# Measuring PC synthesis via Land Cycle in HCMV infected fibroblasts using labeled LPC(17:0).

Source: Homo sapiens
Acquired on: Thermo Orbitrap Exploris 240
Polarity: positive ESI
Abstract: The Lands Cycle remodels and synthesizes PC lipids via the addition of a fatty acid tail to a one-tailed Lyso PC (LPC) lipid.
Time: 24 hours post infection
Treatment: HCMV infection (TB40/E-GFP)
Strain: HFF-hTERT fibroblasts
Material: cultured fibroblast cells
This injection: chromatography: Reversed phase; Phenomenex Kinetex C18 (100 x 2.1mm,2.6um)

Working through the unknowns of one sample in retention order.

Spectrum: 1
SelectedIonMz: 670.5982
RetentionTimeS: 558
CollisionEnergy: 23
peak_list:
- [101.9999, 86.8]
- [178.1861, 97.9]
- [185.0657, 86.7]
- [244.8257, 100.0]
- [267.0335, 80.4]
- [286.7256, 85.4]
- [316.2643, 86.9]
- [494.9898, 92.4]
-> The ion is C40H80NO6+. This scan alone may not settle the call. Some main peaks are unassigned, so the spectrum may be mixed.

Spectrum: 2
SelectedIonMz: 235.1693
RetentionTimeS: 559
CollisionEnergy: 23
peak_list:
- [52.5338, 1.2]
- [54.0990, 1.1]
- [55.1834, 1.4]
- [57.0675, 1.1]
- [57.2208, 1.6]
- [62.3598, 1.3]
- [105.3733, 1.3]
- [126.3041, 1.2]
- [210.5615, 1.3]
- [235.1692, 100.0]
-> Best ion formula, uncertain: C15H23O2+. This scan alone may not settle the call.

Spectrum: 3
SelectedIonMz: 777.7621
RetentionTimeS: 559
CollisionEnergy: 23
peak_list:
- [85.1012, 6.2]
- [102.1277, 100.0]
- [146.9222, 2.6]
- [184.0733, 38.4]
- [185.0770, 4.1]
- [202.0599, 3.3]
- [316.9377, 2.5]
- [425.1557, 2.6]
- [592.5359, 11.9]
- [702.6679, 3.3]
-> Unassigned.
